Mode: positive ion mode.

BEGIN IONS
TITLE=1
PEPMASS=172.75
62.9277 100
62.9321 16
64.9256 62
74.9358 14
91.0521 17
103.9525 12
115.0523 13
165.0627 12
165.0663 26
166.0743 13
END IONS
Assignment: Reads as inorganic or metal-containing ion. This scan alone may not settle the call. Confidence 0.78. Elutes at 33.6 min.

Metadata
Organism listed for the study: Water
Material: river water passive sampler extract
Method: in-house method, reversed-phase LC-HRMS
